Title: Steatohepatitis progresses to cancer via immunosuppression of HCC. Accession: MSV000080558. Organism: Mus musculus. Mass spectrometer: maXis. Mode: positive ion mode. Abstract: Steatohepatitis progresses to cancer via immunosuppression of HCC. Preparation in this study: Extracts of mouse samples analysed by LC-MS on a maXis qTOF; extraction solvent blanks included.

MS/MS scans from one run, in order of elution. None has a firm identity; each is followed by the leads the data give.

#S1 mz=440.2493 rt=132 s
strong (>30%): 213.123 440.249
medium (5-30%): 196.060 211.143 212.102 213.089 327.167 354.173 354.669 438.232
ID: Ion C20H34N5O6+, likely [M+H]+ of C20H33N5O6; structure open. A better scan would help confirm this.
Peaks: 440.249: C20H34N5O6+ (precursor) | 327.167: C14H23N4O5+ (loss of C6H11NO) | 213.123: C10H17N2O3+ | 213.089: C12H11N3O+• | 211.143: C9H17N5O+• | 196.060: C9H10NO4+

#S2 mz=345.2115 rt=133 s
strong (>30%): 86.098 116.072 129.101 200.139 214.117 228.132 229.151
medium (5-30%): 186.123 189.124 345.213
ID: Ion C15H29N4O5+, likely [M+H]+ of C15H28N4O5; structure open.

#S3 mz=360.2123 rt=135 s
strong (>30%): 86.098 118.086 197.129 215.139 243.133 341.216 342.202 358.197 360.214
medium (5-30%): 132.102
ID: Ion C16H30N3O6+, likely [M+H]+ of C16H29N3O6; structure open.
Candidates for C16H29N3O6 [M+H]+, with the chance of each: Glu-Leu-Val, CC(C)CC(NC(=O)C(N)CCC(=O)O)C(=O)NC(C(=O)O)C(C)C (7%) | Glu-Ile-Val, CCC(C)C(NC(=O)C(N)CCC(=O)O)C(=O)NC(C(=O)O)C(C)C (6%) | none of these (87%)
Peaks: 360.214: C16H30N3O6+ (precursor) | 342.202: C16H28N3O5+ (loss of H2O) | 243.133: C11H19N2O4+ (loss of C5H11NO2) | 215.139: C10H19N2O3+ (loss of C6H11NO3) | 197.129: C10H17N2O2+ (loss of C6H13NO4) | 132.102: C6H14NO2+ | 118.086: C5H12NO2+

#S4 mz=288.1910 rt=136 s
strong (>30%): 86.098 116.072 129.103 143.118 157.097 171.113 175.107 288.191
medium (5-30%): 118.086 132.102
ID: Ion C13H26N3O4+, likely [M+H]+ of C13H25N3O4; structure open. A better scan would help confirm this.
Candidates for C13H25N3O4 [M+H]+, with the chance of each: Ile-Gly-Val, CCC(C)C(N)C(=O)NCC(=O)NC(C(=O)O)C(C)C (10%) | Gly-Ile-Val, CCC(C)C(NC(=O)CN)C(=O)NC(C(=O)O)C(C)C (6%) | Gly-Leu-Val, CC(C)CC(NC(=O)CN)C(=O)NC(C(=O)O)C(C)C (4%) | Leu-Gly-Val, CC(C)CC(N)C(=O)NCC(=O)NC(C(=O)O)C(C)C (4%) | none of these (76%)
Peaks: 288.191: C13H26N3O4+ (precursor) | 175.107: C7H15N2O3+ (loss of C6H11NO) | 171.113: C8H15N2O2+ (loss of C5H11NO2) | 157.097: C7H13N2O2+ (loss of C6H13NO2) | 143.118: C7H15N2O+ (loss of C6H11NO3) | 132.102: C6H14NO2+ (loss of C7H12N2O2) | 129.103: C6H13N2O+ (loss of C7H13NO3) | 118.086: C5H12NO2+ (loss of C8H14N2O2)

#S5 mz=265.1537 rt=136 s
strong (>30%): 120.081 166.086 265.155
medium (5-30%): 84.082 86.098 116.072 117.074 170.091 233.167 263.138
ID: Ion C14H21N2O3+, likely [M+H]+ of C14H20N2O3; structure open.

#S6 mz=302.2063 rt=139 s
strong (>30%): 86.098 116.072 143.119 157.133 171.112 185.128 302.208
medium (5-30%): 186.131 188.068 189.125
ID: Ion C14H28N3O4+, likely [M+H]+ of C14H27N3O4; structure open. A better scan would help confirm this.
Peaks: 302.208: C14H28N3O4+ (precursor) | 189.125: C8H17N2O3+ (loss of C6H11NO) | 185.128: C9H17N2O2+ (loss of C5H11NO2) | 157.133: C8H17N2O+ (loss of C6H11NO3) | 116.072: C5H10NO2+ (loss of C9H18N2O2)

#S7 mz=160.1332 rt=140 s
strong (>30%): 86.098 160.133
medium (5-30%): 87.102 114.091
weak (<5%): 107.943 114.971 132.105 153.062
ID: Composition C8H18NO2+; not identified further. A better scan would help confirm this. Much of the strong signal is not assigned to this ion.

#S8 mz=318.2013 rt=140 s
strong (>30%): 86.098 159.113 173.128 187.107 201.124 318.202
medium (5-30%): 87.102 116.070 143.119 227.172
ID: Best ion formula, uncertain: C14H28N3O5+. A better scan would help confirm this.
Candidates for C14H27N3O5 [M+H]+, with the chance of each: Leu-Ser-Val, CC(C)CC(N)C(=O)NC(CO)C(=O)NC(C(=O)O)C(C)C (11%) | Ser-Val-Ile, CCC(C)C(NC(=O)C(NC(=O)C(N)CO)C(C)C)C(=O)O (9%) | Ile-Ser-Val, CCC(C)C(N)C(=O)NC(CO)C(=O)NC(C(=O)O)C(C)C (6%) | Ser-Ile-Val, CCC(C)C(NC(=O)C(N)CO)C(=O)NC(C(=O)O)C(C)C (6%) | Val-Ser-Ile, CCC(C)C(NC(=O)C(CO)NC(=O)C(N)C(C)C)C(=O)O (5%) | none of these (63%)
Peaks: 318.202: C14H28N3O5+ (precursor) | 201.124: C9H17N2O3+ (loss of C5H11NO2) | 187.107: C8H15N2O3+ (loss of C6H13NO2) | 173.128: C8H17N2O2+ (loss of C6H11NO3) | 159.113: C7H15N2O2+ (loss of C7H13NO3) | 116.070: C5H10NO2+

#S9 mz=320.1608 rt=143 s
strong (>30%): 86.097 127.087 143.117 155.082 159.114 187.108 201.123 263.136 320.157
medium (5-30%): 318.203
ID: Small ions: 155.082 C7H11N2O2+, 127.087 C6H11N2O+.

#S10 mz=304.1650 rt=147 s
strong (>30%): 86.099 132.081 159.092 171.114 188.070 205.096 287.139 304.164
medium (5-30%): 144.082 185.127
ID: Ranked ion formulas (unconfirmed): C16H22N3O3+ 0.90. Top candidate: [M+H]+ of C16H21N3O3. Assuming C16H22N3O3+: fragments: 287.139 C16H19N2O3+, 188.070 C11H10NO2+, 159.092 C10H11N2+, 144.082 C10H10N+, 132.081 C9H10N+. Precursor loses NH3 to 287.139.

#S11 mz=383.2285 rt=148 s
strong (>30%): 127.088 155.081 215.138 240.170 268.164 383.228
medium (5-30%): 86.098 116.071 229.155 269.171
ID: Ion C18H31N4O5+, likely [M+H]+ of C18H30N4O5; structure open. A better scan would help confirm this.
Candidates for C18H30N4O5 [M+H]+, with the chance of each: CCC(C)C(NC(=O)C1CCCN1C(=O)CN)C(=O)N1CCCC1C(=O)O (14%) | CC(C)CC(NC(=O)C1CCCN1C(=O)CN)C(=O)N1CCCC1C(=O)O (in silico) (3%) | none of these (83%)
Peaks: 383.228: C18H31N4O5+ (precursor) | 240.170: C12H22N3O2+ (loss of C6H9NO3) | 229.155: C11H21N2O3+ (loss of C7H10N2O2) | 215.138: C10H19N2O3+ (loss of C8H12N2O2) | 155.081: C7H11N2O2+ | 127.088: C6H11N2O+ | 116.071: C5H10NO2+

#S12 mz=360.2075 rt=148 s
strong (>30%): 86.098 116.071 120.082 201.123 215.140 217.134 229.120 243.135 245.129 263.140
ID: Small ions: 116.071 C5H10NO2+.

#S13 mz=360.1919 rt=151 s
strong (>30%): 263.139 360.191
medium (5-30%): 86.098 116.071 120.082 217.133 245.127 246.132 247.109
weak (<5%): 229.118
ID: Ion C19H26N3O4+, likely [M+H]+ of C19H25N3O4; structure open. A better scan would help confirm this.
Candidates for C19H25N3O4 [M+H]+, with the chance of each: Pro-Phe-Pro, O=C(NC(Cc1ccccc1)C(=O)N1CCCC1C(=O)O)C1CCCN1 (36%) | none of these (64%)
Peaks: 360.191: C19H26N3O4+ (precursor) | 263.139: C14H19N2O3+ (loss of C5H7NO) | 247.109: C16H13N3+• | 245.127: C14H17N2O2+ (loss of C5H9NO2) | 229.118: C10H17N2O4+ (loss of C9H9N) | 217.133: C13H17N2O+ (loss of C6H9NO3) | 116.071: C5H10NO2+

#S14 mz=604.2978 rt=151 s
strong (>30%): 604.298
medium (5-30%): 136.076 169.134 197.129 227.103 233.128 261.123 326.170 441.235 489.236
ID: Likely beta-casochemotide-1, CC(C)C(NC(=O)C1CCCN1C(=O)C(N)Cc1ccc(O)cc1)C(=O)NC(CCC(=O)O)C(=O)N1CCCC1C(=O)O or a close isomer (C29H41N5O9, [M+H]+).
Candidates for C29H41N5O9 [M+H]+, with the chance of each: beta-casochemotide-1, CC(C)C(NC(=O)C1CCCN1C(=O)C(N)Cc1ccc(O)cc1)C(=O)NC(CCC(=O)O)C(=O)N1CCCC1C(=O)O (73%) | none of these (27%)
Peaks: 604.298: C29H42N5O9+ (precursor) | 489.236: C24H33N4O7+ (loss of C5H9NO2) | 441.235: C20H33N4O7+ (loss of C9H9NO2) | 326.170: C15H24N3O5+ | 261.123: C14H17N2O3+ | 227.103: C10H15N2O4+ | 197.129: C10H17N2O2+ | 169.134: C9H17N2O+ | 136.076: C8H10NO+

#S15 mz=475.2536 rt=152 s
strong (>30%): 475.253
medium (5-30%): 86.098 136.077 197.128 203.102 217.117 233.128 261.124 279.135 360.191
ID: Best ion formula, uncertain: C24H35N4O6+. A better scan would help confirm this.
